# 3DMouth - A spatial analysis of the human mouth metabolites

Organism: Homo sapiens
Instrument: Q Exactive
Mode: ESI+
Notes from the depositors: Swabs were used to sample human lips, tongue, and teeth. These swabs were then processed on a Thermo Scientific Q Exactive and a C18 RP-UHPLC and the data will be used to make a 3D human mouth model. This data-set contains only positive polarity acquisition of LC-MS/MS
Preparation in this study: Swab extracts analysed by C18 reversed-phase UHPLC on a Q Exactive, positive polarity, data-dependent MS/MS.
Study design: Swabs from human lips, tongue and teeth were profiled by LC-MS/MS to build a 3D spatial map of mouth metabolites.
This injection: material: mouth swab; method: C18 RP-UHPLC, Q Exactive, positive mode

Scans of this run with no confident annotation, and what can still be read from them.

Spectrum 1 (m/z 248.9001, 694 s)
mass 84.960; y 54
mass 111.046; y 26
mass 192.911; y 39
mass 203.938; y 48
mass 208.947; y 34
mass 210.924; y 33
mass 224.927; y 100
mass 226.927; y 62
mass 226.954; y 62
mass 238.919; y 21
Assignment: Reads as inorganic or metal-containing ion.

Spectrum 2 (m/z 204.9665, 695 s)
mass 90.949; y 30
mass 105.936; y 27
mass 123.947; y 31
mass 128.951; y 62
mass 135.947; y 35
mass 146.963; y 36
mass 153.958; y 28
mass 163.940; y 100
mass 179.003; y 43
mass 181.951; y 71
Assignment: Reads as inorganic or metal-containing ion.

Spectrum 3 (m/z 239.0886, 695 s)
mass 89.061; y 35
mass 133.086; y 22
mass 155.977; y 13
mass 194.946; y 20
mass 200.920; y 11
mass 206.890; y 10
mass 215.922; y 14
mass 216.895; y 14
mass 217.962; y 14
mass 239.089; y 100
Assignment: Reads as inorganic or metal-containing ion. A better scan would help confirm this.

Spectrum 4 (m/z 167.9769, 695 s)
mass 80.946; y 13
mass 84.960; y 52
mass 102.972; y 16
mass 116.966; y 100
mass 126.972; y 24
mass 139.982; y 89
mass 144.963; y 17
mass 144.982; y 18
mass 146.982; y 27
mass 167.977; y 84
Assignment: Reads as inorganic or metal-containing ion.

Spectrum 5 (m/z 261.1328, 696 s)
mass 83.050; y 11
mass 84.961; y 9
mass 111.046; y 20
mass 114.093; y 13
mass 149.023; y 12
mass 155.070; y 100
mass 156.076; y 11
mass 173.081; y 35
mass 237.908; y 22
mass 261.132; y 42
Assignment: Reads as magnesium adduct ion (MgC12H19N3O2+).

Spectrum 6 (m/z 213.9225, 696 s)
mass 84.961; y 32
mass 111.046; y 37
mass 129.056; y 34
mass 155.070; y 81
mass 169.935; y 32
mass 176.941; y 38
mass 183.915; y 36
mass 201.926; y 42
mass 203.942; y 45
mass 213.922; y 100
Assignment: Reads as iron adduct ion (FeC5H3N2O2Cl+).

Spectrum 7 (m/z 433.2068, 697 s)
mass 83.050; y 7; id C5H7O+
mass 111.044; y 15; id C6H7O2+
mass 127.075; y 5; id C7H11O2+
mass 129.055; y 4; id C6H9O3+
mass 155.070; y 100
mass 156.073; y 10
mass 173.081; y 22
mass 217.107; y 16; id C10H17O5+
mass 389.180; y 9; id C18H29O9+ (loss of C2H4O)
mass 433.206; y 37; id precursor
Assignment: [M+H]+ of C20H32O10; best candidate, uncertain: 1,4,7,14,17,20-hexaoxacyclohexacosane-8,13,21,26-tetrone, O=C1CCCCC(=O)OCCOCCOC(=O)CCCCC(=O)OCCOCCO1. Likely class: Carboxylic acids and derivatives.
Possible structures for C20H32O10 [M+H]+ (probability): 1,4,7,14,17,20-hexaoxacyclohexacosane-8,13,21,26-tetrone, O=C1CCCCC(=O)OCCOCCOC(=O)CCCCC(=O)OCCOCCO1, p=67%; not listed, p=33%

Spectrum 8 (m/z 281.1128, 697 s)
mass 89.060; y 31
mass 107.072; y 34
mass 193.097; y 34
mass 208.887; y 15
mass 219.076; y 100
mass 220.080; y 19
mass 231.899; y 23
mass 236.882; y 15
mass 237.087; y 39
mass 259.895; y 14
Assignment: Fragments with one fitting formula: 89.060 C4H9O2+. Often a marker: 89.060 (polyethylene glycol unit); isomers are possible. Ranked ion formulas (unconfirmed): C13H17N2O5+ (50% of fragment height); C11H22O6P+ (58% of fragment height).
